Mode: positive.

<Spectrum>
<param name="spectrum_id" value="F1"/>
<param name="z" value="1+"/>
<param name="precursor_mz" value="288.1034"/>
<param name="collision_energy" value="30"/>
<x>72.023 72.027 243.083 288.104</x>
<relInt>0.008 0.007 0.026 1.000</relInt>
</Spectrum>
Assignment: Composition C11H23KNO3S+; not identified further. This ion alone may not settle the call. Elutes at 7.3 min.

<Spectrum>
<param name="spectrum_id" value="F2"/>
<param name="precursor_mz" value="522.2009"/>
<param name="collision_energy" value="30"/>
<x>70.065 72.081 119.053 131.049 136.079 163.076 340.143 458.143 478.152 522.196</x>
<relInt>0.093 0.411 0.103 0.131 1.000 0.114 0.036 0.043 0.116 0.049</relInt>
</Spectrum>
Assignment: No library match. Tentative formulas, best first: C22H36NO11S+ (89% of fragment height). If C22H36NO11S+: fragments: 163.076 C10H11O2+, 131.049 C9H7O+, 119.053 C5H11OS+. Elutes at 7.3 min.

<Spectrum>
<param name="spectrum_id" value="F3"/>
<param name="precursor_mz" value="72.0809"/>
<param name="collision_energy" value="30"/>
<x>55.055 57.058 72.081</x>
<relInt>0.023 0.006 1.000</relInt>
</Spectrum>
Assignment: Composition C4H10N+; not identified further. Elutes at 7.3 min.
Peak assignments: 55.055 C4H7+; 72.081 C4H10N+ (precursor)

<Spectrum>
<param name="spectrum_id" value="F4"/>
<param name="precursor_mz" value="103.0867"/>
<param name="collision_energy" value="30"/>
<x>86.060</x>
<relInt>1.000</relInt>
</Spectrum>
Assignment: [M+H]+ of C4H10N2O, probably Gabamide, NCCCC(N)=O. Elutes at 7.3 min.
Peak assignments: 86.060 C4H8NO+
Possible structures for C4H10N2O [M+H]+ (probability): Gabamide, NCCCC(N)=O (0.79); none of these (0.21)

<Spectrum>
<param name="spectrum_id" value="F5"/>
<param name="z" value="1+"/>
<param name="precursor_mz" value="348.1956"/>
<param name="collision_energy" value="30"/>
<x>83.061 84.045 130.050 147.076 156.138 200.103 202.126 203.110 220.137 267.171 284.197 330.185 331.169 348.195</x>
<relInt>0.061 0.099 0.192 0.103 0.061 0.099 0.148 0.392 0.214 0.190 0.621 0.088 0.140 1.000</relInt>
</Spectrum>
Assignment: Ion C15H30N3O4S+, likely [M+H]+ of C15H29N3O4S; structure open. Elutes at 7.3 min.
Peak assignments: 83.061 C4H7N2+; 84.045 C4H6NO+; 130.050 C5H8NO3+; 147.076 C5H11N2O3+; 156.138 C9H18NO+; 200.103 C8H14N3O3+; 202.126 C10H20NOS+; 203.110 C10H19O2S+; 220.137 C10H22NO2S+; 267.171 C14H23N2O3+; 284.197 C14H26N3O3+; 330.185 C15H28N3O3S+; 331.169 C15H27N2O4S+; 348.195 C15H30N3O4S+ (precursor)

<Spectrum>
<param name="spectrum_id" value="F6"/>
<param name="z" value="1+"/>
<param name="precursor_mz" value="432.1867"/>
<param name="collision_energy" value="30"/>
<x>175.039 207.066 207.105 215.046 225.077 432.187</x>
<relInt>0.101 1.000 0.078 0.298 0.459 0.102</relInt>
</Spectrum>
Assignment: Ion C19H30NO10+, likely [M+NH4]+ of C19H26O10; structure open. Elutes at 7.3 min.
Peak assignments: 175.039 C10H7O3+; 207.066 C11H11O4+; 225.077 C11H13O5+; 432.187 C19H30NO10+ (precursor)
Possible structures for C19H26O10 [M+NH4]+ (probability): CCOC1OC(COC(=O)C=Cc2cc(OC)c(O)c(OC)c2)C(O)C(O)C1O (in silico) (0.15); CCOC1OC(CO)C(O)C(O)C1OC(=O)C=Cc1cc(OC)c(O)c(OC)c1 (0.09); none of these (0.76)

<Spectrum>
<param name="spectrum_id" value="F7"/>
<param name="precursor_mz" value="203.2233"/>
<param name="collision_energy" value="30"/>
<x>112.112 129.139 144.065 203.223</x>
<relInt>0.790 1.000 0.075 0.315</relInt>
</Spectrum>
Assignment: [M+H]+ of C10H26N4, probably Spermine, NCCCNCCCCNCCCN. The spectrum may be mixed. Elutes at 7.4 min.
Peak assignments: 129.139 C7H17N2+; 203.223 C10H27N4+ (precursor)
Possible structures for C10H26N4 [M+H]+ (probability): Spermine, NCCCNCCCCNCCCN (0.72); none of these (0.28)

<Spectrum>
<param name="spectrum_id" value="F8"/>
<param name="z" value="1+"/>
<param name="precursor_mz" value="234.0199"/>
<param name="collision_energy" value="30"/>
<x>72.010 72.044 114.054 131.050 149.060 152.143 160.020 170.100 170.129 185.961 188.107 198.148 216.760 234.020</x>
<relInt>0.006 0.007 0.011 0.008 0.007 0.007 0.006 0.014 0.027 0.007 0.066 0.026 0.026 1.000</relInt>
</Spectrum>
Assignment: Best ion formula, uncertain: C6H13KNO4S+. This ion alone may not settle the call. Elutes at 7.4 min.

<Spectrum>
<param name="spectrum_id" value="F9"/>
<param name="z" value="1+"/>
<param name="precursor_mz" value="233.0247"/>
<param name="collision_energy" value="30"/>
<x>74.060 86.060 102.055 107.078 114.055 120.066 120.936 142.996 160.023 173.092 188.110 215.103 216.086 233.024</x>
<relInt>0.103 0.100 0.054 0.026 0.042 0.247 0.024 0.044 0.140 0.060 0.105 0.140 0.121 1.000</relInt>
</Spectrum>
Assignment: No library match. No formula scored well. Small ions: 86.060 C4H8NO+. Elutes at 7.4 min.

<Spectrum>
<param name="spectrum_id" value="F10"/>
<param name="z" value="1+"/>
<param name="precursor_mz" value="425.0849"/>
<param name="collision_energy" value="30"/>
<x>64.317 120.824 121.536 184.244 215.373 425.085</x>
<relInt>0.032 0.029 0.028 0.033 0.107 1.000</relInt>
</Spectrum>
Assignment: Composition C17H22KO10+; not identified further. This ion alone may not settle the call. Elutes at 7.4 min.

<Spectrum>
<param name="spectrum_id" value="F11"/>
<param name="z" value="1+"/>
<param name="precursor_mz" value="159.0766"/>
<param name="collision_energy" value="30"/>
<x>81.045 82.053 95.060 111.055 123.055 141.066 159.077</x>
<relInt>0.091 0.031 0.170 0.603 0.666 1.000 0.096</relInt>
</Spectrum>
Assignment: [M+H]+ of C6H10N2O3, probably 1-(1H-imidazol-4-yl)propane-1,2,3-triol, OCC(O)C(O)c1c[nH]cn1. Class: Azoles. Elutes at 7.4 min.
Peak assignments: 81.045 C4H5N2+; 95.060 C5H7N2+; 111.055 C5H7N2O+; 123.055 C6H7N2O+; 141.066 C6H9N2O2+; 159.077 C6H11N2O3+ (precursor)
Possible structures for C6H10N2O3 [M+H]+ (probability): 1-(1H-imidazol-4-yl)propane-1,2,3-triol, OCC(O)C(O)c1c[nH]cn1 (0.75); none of these (0.25)

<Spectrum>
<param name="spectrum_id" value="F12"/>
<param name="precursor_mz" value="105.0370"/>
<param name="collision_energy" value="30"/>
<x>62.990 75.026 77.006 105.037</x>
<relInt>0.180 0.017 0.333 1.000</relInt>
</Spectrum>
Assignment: Ion C4H9OS+, likely [M+H]+ of C4H8OS; structure open. Elutes at 7.4 min.
Peak assignments: 62.990 CH3OS+; 75.026 C3H7S+; 77.006 C2H5OS+; 105.037 C4H9OS+ (precursor)
Possible structures for C4H8OS [M+H]+ (probability): tetrahydrothiophene 1-oxide, O=S1CCCC1 (0.38); none of these (0.62)

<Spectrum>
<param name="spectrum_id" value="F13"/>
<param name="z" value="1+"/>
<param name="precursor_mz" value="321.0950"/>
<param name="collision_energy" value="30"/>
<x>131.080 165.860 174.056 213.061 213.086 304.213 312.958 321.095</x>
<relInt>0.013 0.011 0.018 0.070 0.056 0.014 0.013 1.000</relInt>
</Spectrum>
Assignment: Composition C11H22KO8+; not identified further. This ion alone may not settle the call. Elutes at 7.4 min.

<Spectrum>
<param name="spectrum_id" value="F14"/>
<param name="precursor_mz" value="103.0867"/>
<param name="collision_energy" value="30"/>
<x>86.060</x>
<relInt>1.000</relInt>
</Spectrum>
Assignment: [M+H]+ of C4H10N2O, probably Gabamide, NCCCC(N)=O. Elutes at 7.4 min.
Peak assignments: 86.060 C4H8NO+
Possible structures for C4H10N2O [M+H]+ (probability): Gabamide, NCCCC(N)=O (0.79); none of these (0.21)

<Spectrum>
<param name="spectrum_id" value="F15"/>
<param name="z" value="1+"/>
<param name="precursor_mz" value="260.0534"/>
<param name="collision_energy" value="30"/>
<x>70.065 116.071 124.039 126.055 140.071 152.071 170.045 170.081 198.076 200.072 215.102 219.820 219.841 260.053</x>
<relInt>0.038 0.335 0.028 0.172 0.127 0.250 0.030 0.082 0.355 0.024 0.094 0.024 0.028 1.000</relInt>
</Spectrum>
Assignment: Best ion formula, uncertain: C6H15NO8P+. This scan alone may not settle the call. Elutes at 7.4 min.

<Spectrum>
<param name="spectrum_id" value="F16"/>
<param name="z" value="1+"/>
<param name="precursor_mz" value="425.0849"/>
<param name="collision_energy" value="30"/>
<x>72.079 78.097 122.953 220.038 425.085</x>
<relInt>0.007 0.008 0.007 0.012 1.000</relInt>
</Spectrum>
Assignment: Composition C17H22KO10+; not identified further. This ion alone may not settle the call. Elutes at 7.4 min.

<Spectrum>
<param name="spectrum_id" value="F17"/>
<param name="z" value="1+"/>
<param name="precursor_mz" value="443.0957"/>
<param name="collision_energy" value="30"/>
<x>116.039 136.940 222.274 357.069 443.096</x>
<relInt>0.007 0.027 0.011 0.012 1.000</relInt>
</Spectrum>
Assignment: Composition C17H24KO11+; not identified further. This ion alone may not settle the call. Elutes at 7.4 min.

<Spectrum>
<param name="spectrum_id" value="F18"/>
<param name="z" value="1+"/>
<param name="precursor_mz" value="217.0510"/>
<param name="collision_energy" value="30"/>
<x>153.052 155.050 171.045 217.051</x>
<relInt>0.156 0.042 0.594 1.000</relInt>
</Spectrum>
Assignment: Best ion formula, uncertain: C7H14NaO4S+. Elutes at 7.4 min.
Peak assignments: 153.052 C6H10NaO3+; 155.050 C6H12NaOS+; 171.045 C6H12NaO2S+; 217.051 C7H14NaO4S+ (precursor)

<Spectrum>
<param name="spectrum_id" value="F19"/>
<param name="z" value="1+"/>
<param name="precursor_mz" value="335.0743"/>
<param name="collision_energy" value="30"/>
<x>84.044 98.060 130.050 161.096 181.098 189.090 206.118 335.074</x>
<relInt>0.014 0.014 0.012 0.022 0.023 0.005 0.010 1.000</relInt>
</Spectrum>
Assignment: Best ion formula, uncertain: C11H20KO9+. This ion alone may not settle the call. Elutes at 7.4 min.

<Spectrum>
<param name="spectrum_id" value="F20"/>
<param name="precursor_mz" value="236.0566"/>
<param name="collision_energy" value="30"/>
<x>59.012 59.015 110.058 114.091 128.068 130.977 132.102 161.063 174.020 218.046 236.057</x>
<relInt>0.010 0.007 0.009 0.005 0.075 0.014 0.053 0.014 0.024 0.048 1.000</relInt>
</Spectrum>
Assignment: Tentatively O=S(=O)(O)CCN(CCO)CCO (C6H15NO5S, [M+Na]+). Class: Organic sulfonic acids and derivatives. Elutes at 7.5 min.
Peak assignments: 110.058 C4H9NNaO+; 114.091 C6H12NO+; 128.068 C4H11NNaO2+; 130.977 C2H4NaO3S+; 132.102 C6H14NO2+; 174.020 C4H9NNaO3S+; 218.046 C6H13NNaO4S+; 236.057 C6H15NNaO5S+ (precursor)
Possible structures for C6H15NO5S [M+Na]+ (probability): O=S(=O)(O)CCN(CCO)CCO (0.64); none of these (0.36)

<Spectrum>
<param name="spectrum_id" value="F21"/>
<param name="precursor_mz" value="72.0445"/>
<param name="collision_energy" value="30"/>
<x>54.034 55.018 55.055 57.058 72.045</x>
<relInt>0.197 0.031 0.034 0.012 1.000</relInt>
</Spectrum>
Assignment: Ion C3H6NO+, likely [M+H]+ of C3H5NO; structure open. Elutes at 7.5 min.
Peak assignments: 54.034 C3H4N+; 55.018 C3H3O+; 72.045 C3H6NO+ (precursor)
Possible structures for C3H5NO [M+H]+ (probability): 1-iminopropan-2-one, CC(=O)C=N (0.10); 2-iminopropanal, CC(=N)C=O (0.07); 3-hydroxypropanonitrile, N#CCCO (0.06); 3-methyloxiran-2-imine, CC1OC1=N (0.05); none of these (0.72)

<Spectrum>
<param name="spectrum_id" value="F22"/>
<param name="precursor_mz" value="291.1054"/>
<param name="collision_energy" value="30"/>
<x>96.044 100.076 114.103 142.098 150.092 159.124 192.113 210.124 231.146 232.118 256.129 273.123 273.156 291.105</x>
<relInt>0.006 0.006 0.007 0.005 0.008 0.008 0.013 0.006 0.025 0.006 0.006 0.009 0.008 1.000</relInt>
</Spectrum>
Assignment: Composition C10H20NaO8+; not identified further. This ion alone may not settle the call. Elutes at 7.5 min.

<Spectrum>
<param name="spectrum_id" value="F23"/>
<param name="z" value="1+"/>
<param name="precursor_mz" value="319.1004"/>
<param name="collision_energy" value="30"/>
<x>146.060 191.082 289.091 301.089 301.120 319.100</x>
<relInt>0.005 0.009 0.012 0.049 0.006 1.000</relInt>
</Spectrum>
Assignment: Composition C11H20NaO9+; not identified further. This scan alone may not settle the call. Elutes at 7.5 min.

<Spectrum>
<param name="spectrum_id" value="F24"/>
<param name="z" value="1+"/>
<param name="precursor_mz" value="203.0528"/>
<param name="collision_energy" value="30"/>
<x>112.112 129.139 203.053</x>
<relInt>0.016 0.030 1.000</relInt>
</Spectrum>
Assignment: Best ion formula, uncertain: C6H12NaO6+. This scan alone may not settle the call. Elutes at 7.5 min.

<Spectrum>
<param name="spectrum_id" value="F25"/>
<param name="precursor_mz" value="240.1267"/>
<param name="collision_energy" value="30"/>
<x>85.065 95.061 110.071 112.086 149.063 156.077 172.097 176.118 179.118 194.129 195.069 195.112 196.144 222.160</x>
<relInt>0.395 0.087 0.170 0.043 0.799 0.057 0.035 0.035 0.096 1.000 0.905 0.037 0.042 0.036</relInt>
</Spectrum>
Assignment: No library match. No formula scored well. Mass differences fit C2H7N to 195.069, C3H9NO2 to 149.063. Small ions: 110.071 C5H8N3+, 95.061 C5H7N2+. Possible markers: 110.071 (histidine immonium). Elutes at 7.5 min.

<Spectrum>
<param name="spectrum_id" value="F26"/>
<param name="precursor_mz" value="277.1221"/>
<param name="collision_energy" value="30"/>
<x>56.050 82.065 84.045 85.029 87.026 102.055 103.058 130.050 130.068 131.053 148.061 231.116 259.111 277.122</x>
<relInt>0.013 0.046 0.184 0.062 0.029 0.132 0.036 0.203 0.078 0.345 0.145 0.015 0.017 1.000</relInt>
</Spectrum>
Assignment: Ion C11H21N2O4S+, likely [M+H]+ of C11H20N2O4S; structure open. Elutes at 7.5 min.
Peak assignments: 82.065 C5H8N+; 84.045 C4H6NO+; 85.029 C4H5O2+; 87.026 C4H7S+; 102.055 C4H8NO2+; 130.050 C5H8NO3+; 130.068 C6H12NS+; 131.053 C6H11OS+; 148.061 C5H10NO4+; 231.116 C10H19N2O2S+; 259.111 C11H19N2O3S+; 277.122 C11H21N2O4S+ (precursor)

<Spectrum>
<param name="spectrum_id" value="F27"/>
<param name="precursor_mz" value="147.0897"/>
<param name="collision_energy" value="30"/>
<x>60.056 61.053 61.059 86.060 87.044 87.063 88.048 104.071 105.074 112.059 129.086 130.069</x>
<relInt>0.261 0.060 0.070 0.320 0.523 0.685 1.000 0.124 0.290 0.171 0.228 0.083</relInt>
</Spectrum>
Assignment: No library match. No formula scored well. Small ions: 104.071 C4H10NO2+, 87.044 C4H7O2+, 86.060 C4H8NO+. The spectrum may be mixed. Elutes at 7.5 min.

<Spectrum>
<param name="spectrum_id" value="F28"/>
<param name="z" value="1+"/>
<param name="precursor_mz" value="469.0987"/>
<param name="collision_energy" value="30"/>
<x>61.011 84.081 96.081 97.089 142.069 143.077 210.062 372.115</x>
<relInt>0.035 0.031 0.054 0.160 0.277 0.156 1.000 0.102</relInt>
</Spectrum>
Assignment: [M+NH4]+ of C13H25NO10S3, probably (Methylsulfinyl)pentyl glucosinolate, C[S+]([O-])CCCCCC(=NOS(=O)(=O)O)SC1OC(CO)C(O)C(O)C1O. Elutes at 7.5 min.
Peak assignments: 96.081 C6H10N+; 142.069 C7H12NS+; 372.115 C13H26NO7S2+
Possible structures for C13H25NO10S3 [M+NH4]+ (probability): (Methylsulfinyl)pentyl glucosinolate, C[S+]([O-])CCCCCC(=NOS(=O)(=O)O)SC1OC(CO)C(O)C(O)C1O (0.79); none of these (0.21)

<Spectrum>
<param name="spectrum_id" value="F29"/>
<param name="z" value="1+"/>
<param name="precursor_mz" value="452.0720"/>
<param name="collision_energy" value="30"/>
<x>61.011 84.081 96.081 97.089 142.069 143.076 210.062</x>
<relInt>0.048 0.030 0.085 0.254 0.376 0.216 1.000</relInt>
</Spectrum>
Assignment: [M+H]+ of C13H25NO10S3, probably (Methylsulfinyl)pentyl glucosinolate, C[S+]([O-])CCCCCC(=NOS(=O)(=O)O)SC1OC(CO)C(O)C(O)C1O. Elutes at 7.5 min.
Peak assignments: 61.011 C2H5S+; 96.081 C6H10N+; 142.069 C7H12NS+
Possible structures for C13H25NO10S3 [M+H]+ (probability): (Methylsulfinyl)pentyl glucosinolate, C[S+]([O-])CCCCCC(=NOS(=O)(=O)O)SC1OC(CO)C(O)C(O)C1O (0.87); none of these (0.13)

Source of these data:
Sample origin: Arabidopsis thaliana
Instrument: Thermo Q Exactive HF hybrid Orbitrap
This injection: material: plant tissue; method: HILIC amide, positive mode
Study: Arabidopsis Nit1 knockout metabolomics
